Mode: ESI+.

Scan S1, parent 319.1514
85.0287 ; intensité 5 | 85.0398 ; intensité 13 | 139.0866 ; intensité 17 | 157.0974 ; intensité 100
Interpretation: Mass differences fit C6H10O5 to 157.0974. Best ion formula, uncertain: C13H23N2O7+. Confidence 0.64. Retention 0.6 min.

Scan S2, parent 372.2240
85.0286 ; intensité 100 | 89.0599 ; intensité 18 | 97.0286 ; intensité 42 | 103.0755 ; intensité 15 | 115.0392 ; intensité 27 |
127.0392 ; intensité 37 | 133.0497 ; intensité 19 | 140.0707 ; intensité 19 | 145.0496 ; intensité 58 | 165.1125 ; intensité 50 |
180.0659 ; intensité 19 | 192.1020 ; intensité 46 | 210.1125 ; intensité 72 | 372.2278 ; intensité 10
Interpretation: Small ions: 165.1125 C7H17O4+, 145.0496 C6H9O4+, 140.0707 C7H10NO2+, 133.0497 C5H9O4+, 127.0392 C6H7O3+, 115.0392 C5H7O3+, 97.0286 C5H5O2+, 85.0286 C4H5O2+. Retention 0.6 min.

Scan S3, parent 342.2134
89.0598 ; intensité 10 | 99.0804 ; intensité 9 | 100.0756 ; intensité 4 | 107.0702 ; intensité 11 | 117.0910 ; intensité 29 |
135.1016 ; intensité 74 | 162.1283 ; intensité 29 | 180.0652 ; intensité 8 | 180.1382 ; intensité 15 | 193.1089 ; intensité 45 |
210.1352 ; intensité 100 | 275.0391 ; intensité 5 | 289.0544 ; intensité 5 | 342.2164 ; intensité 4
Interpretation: Small ions: 135.1016 C6H15O3+, 117.0910 C6H13O2+, 107.0702 C4H11O3+, 99.0804 C6H11O+, 89.0598 C4H9O2+. Retention 0.6 min.

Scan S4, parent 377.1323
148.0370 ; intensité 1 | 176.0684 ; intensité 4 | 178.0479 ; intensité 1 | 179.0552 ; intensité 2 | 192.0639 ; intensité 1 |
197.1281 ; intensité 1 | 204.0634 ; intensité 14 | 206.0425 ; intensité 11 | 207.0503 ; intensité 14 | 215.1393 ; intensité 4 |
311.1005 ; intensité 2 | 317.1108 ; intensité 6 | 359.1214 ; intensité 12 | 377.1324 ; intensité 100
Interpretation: Mass differences fit H2O to 359.1214, C2H4O2 to 317.1108. Ranked ion formulas (unconfirmed): C16H22N2NaO7+ (92% of fragment height); C13H26KN2O8+ (89% of fragment height). The first would be C16H22N2O7 as [M+Na]+. Retention 0.7 min.

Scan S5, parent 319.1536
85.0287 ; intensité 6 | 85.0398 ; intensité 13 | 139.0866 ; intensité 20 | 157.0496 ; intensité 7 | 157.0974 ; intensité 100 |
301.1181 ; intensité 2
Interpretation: Small ions: 157.0974 C7H13N2O2+, 157.0496 C7H9O4+, 139.0866 C7H11N2O+, 85.0398 C3H5N2O+, 85.0287 C4H5O2+. Retention 0.7 min.

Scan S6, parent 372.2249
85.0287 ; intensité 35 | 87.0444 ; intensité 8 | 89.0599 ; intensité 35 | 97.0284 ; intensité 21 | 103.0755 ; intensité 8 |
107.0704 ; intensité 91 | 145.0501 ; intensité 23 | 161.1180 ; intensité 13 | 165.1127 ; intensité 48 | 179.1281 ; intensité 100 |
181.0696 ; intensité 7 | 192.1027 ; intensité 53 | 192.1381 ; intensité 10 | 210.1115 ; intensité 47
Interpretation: Small ions: 107.0704 C4H11O3+, 103.0755 C5H11O2+, 97.0284 C5H5O2+, 89.0599 C4H9O2+, 87.0444 C4H7O2+, 85.0287 C4H5O2+. Retention 0.7 min.

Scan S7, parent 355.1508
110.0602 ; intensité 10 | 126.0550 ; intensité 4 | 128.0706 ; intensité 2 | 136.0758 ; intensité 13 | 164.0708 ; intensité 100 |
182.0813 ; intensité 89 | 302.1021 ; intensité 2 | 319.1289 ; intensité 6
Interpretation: Best ion formula, uncertain: C16H23N2O7+. Another ion of the same compound would help confirm this. Confidence 0.84. Retention 0.7 min.

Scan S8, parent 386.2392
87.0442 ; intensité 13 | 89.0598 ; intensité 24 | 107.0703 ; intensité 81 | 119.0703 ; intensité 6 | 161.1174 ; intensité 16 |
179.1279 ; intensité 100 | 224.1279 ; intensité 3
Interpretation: Small ions: 161.1174 C8H17O3+, 119.0703 C5H11O3+, 107.0703 C4H11O3+, 89.0598 C4H9O2+, 87.0442 C4H7O2+. Ranked ion formulas (unconfirmed): C16H36NO9+ (96% of fragment height). The first would be C16H32O9 as [M+NH4]+. Retention 0.7 min.

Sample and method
Organism or sample type: Cucumis melo
Instrument: Q Exactive
Run details: material: leaf 6; treatment: Pseudomonas 1606 and 3610 together
Data set: bacterized plants
